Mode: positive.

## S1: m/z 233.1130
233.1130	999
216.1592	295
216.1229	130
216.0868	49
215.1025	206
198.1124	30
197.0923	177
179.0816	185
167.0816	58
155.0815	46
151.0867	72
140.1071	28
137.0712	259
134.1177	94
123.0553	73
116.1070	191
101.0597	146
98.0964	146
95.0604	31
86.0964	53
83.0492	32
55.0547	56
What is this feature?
C9H17N2O5+; most likely C9H16N2O5 as [M+H]+. No structure assigned. (p = 0.76). Retention time: 0.3 min.
Ranked candidates for C9H16N2O5 [M+H]+: CC(O)c1ncc(C(O)C(O)C(O)CO)[nH]1 (26%) | none of these (74%)
Assigned peaks: 55.0547: C4H7+ | 83.0492: C5H7O+ | 86.0964: C5H12N+ | 95.0604: C5H7N2+ | 98.0964: C6H12N+ | 101.0597: C5H9O2+ | 116.1070: C6H14NO+ | 123.0553: C6H7N2O+ | 134.1177: C6H16NO2+ | 137.0712: C7H9N2O+ | 140.1071: C8H14NO+ | 151.0867: C8H11N2O+ | 155.0815: C7H11N2O2+ | 167.0816: C8H11N2O2+ | 179.0816: C9H11N2O2+ | 197.0923: C9H13N2O3+ | 215.1025: C9H15N2O4+ | 216.0868: C9H14NO5+ | 233.1130: C9H17N2O5+ precursor

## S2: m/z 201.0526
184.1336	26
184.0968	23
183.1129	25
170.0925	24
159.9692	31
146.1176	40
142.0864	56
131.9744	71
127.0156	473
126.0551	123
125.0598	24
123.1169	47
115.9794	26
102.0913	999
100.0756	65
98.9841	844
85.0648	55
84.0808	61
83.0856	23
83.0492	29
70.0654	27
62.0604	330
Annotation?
Ion formula probably C10H10NaO3+. Another ion of the same compound would help confirm this. Some main peaks are unassigned, so the spectrum may be mixed. Retention time: 0.3 min.

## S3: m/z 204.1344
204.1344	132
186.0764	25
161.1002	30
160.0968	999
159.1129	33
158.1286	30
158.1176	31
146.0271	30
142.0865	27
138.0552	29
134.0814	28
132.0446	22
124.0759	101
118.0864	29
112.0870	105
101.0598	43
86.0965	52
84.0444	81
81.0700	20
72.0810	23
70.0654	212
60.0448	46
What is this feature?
Ion formula probably C8H18N3O3+. Class: Carboxylic acids and derivatives. (p = 0.82). Retention time: 0.3 min.
Assigned peaks: 60.0448: C2H6NO+ | 70.0654: C4H8N+ | 84.0444: C4H6NO+ | 86.0965: C5H12N+ | 101.0598: C5H9O2+ | 112.0870: C5H10N3+ | 124.0759: C7H10NO+ | 160.0968: C7H14NO3+ | 204.1344: C8H18N3O3+ precursor

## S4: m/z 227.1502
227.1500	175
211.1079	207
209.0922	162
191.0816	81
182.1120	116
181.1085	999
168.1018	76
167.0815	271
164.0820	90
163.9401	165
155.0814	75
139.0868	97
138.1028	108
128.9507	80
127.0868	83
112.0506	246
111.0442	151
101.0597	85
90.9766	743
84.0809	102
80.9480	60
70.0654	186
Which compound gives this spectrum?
Ion formula probably C10H19N4O2+. Another ion of the same compound would help confirm this. (p = 0.89). Retention time: 0.5 min.
Assigned peaks: 70.0654: C4H8N+ | 84.0809: C5H10N+ | 101.0597: C5H9O2+ | 111.0442: C6H7O2+ | 112.0506: C4H6N3O+ | 127.0868: C6H11N2O+ | 138.1028: C7H12N3+ | 139.0868: C7H11N2O+ | 155.0814: C7H11N2O2+ | 164.0820: C8H10N3O+ | 167.0815: C8H11N2O2+ | 168.1018: C9H14NO2+ | 181.1085: C8H13N4O+ | 227.1500: C10H19N4O2+ precursor

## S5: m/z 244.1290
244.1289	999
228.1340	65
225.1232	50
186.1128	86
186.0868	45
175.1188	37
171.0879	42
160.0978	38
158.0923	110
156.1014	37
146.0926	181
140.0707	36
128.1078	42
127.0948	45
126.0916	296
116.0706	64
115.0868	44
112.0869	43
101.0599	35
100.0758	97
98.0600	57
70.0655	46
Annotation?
Ion formula probably C10H18N3O4+. (p = 0.70). Retention time: 0.5 min.
Ranked candidates for C10H17N3O4 [M+H]+: CC(=O)NN1CC(CN2CCOCC2)OC1=O (in silico) (11%) | none of these (89%)
Assigned peaks: 70.0655: C4H8N+ | 98.0600: C5H8NO+ | 100.0758: C5H10NO+ | 101.0599: C5H9O2+ | 112.0869: C5H10N3+ | 115.0868: C5H11N2O+ | 116.0706: C5H10NO2+ | 126.0916: C7H12NO+ | 128.1078: C7H14NO+ | 140.0707: C7H10NO2+ | 146.0926: C5H12N3O2+ | 156.1014: C8H14NO2+ | 158.0923: C6H12N3O2+ | 160.0978: C7H14NO3+ | 186.0868: C7H12N3O3+ | 186.1128: C9H16NO3+ | 244.1289: C10H18N3O4+ precursor

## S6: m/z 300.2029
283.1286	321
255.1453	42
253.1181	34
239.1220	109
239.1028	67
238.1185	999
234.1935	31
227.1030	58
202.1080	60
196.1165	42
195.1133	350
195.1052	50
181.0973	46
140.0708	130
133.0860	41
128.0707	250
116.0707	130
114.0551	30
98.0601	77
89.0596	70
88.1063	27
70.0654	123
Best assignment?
Ion formula probably C13H26N5O3+. Another ion of the same compound would help confirm this. Some main peaks are unassigned, so the spectrum may be mixed. Retention time: 0.6 min.

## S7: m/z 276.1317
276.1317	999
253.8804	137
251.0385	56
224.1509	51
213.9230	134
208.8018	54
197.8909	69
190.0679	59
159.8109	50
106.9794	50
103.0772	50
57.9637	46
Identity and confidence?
Composition C12H19N3NaO3+; not identified further. Another ion of the same compound would help confirm this. Retention time: 0.7 min.

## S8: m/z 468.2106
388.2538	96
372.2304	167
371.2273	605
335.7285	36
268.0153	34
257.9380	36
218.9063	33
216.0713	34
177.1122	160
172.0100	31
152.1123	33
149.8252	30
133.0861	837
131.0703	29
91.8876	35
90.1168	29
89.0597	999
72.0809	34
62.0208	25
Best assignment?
[M+NH4]+ of C16H34O12S; best candidate, uncertain: O=S(=O)(O)OCCOCCOCCOCCOCCOCCOCCOCCO. Class: Organic sulfuric acids and derivatives. (p = 0.64). Retention time: 2.3 min.
Ranked candidates for C16H34O12S [M+NH4]+: O=S(=O)(O)OCCOCCOCCOCCOCCOCCOCCOCCO (64%) | none of these (36%)
Assigned peaks: 89.0597: C4H9O2+ | 133.0861: C6H13O3+ | 177.1122: C8H17O4+ | 371.2273: C16H35O9+

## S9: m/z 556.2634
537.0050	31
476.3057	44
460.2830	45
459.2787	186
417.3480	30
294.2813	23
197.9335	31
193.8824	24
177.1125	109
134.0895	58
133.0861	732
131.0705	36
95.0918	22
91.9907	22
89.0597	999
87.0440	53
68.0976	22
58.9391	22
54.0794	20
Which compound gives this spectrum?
[M+NH4]+ of C20H42O14S; best candidate, uncertain: O=S(=O)(O)OCCOCCOCCOCCOCCOCCOCCOCCOCCOCCO. Class: Organic sulfuric acids and derivatives. (p = 0.63). Retention time: 2.5 min.
Ranked candidates for C20H42O14S [M+NH4]+: O=S(=O)(O)OCCOCCOCCOCCOCCOCCOCCOCCOCCOCCO (63%) | none of these (37%)
Assigned peaks: 87.0440: C4H7O2+ | 89.0597: C4H9O2+ | 133.0861: C6H13O3+ | 177.1125: C8H17O4+ | 459.2787: C20H43O11+

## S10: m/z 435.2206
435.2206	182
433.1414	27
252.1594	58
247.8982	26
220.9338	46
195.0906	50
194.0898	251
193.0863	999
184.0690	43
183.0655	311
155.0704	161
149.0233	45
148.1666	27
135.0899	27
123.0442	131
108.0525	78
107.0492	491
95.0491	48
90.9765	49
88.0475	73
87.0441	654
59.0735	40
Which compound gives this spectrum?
Low-mass fragments fit 155.0704 C8H11O3+, 123.0442 C7H7O2+, 107.0492 C7H7O+, 87.0441 C4H7O2+. Retention time: 2.6 min.

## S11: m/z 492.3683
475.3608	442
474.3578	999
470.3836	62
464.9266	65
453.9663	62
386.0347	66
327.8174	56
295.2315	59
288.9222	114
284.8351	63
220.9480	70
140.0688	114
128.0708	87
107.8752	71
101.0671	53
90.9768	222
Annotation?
Composition C29H50NO5+; not identified further. This scan alone may not settle the call. (p = 0.93). Retention time: 3.3 min.
Assigned peaks: 128.0708: C6H10NO2+ | 474.3578: C29H48NO4+

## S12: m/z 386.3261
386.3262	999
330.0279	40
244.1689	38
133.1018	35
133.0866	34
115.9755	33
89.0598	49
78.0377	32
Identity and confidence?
Ion formula probably C22H44NO4+. Retention time: 3.7 min.

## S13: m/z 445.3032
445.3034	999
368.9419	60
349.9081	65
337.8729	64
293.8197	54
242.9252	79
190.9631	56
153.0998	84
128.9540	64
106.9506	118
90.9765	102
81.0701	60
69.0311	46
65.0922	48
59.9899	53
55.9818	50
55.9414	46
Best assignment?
Composition C24H42N2NaO4+; not identified further. Another ion of the same compound would help confirm this. Retention time: 4.2 min.

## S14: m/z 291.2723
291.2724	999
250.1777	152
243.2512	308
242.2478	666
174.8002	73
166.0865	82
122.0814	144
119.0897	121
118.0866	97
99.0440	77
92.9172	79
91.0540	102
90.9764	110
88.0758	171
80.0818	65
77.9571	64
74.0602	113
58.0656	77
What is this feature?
Ion formula probably C16H36NO3+. What was isolated is the M+1 isotope of that ion. (p = 0.80). Retention time: 4.3 min.

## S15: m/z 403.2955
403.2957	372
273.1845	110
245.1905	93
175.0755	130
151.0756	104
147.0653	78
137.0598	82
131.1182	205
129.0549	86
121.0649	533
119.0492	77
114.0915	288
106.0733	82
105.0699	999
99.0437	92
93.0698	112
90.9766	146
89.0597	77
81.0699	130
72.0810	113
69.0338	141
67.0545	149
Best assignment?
Ion formula probably C24H39N2O3+. Another ion of the same compound would help confirm this. (p = 0.73). Retention time: 4.6 min.
Assigned peaks: 67.0545: C5H7+ | 69.0338: C4H5O+ | 72.0810: C4H10N+ | 81.0699: C6H9+ | 93.0698: C7H9+ | 99.0437: C5H7O2+ | 105.0699: C8H9+ | 114.0915: C6H12NO+ | 119.0492: C8H7O+ | 121.0649: C8H9O+ | 129.0549: C6H9O3+ | 131.1182: C6H15N2O+ | 137.0598: C8H9O2+ | 151.0756: C9H11O2+ | 175.0755: C11H11O2+ | 245.1905: C17H25O+ | 273.1845: C18H25O2+ | 403.2957: C24H39N2O3+ precursor

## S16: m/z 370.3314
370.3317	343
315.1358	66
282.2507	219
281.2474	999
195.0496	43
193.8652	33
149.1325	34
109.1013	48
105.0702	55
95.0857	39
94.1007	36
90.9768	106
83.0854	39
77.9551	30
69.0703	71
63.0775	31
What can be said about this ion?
C22H44NO3+; most likely C22H44NO3 as [M]+. No structure assigned. (p = 0.70). Retention time: 5.1 min.
Ranked candidates for C22H44NO3 [M]+: CCCCCCC=CCCCCCCCC(=O)OCC[N+](C)(C)CCO (in silico) (12%) | none of these (88%)
Assigned peaks: 69.0703: C5H9+ | 105.0702: C8H9+ | 109.1013: C8H13+ | 281.2474: C18H33O2+ | 370.3317: C22H44NO3+ precursor

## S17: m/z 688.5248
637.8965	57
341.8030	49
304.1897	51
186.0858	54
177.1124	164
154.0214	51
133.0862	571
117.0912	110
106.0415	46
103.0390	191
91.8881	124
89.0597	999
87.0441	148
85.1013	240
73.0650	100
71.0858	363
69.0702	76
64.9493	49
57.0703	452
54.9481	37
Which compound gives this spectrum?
Low-mass fragments fit 133.0862 C6H13O3+, 117.0912 C6H13O2+, 103.0390 C4H7O3+, 89.0597 C4H9O2+, 87.0441 C4H7O2+, 85.1013 C6H13+, 73.0650 C4H9O+, 71.0858 C5H11+, 69.0702 C5H9+, 57.0703 C4H9+. Commonly read as 133.0862 (polyethylene glycol unit), 89.0597 (polyethylene glycol unit), though other structures fit. Retention time: 5.7 min.

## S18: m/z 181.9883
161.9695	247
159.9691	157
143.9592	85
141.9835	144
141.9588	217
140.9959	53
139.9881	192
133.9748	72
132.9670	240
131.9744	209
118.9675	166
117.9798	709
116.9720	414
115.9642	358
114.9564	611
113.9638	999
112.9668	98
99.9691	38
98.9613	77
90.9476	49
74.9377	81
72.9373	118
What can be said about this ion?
Likely inorganic or metal-containing ion. (p = 0.80). Retention time: 8.3 min.

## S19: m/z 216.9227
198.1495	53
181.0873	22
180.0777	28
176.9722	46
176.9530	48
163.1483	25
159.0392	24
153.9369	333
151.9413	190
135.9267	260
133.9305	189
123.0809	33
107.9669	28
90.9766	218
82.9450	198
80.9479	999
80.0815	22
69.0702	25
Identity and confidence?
Likely inorganic or metal-containing ion. (p = 0.80). Retention time: 8.4 min.

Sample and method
Sample origin: Homo sapiens
Mass spectrometer: Q Exactive
Material: stool
Method: positive mode, Q Exactive
Clinical group: schizophrenia
Project: Schizophrenia and aging study
Tags: Metabolomics, Stool, LC/MS
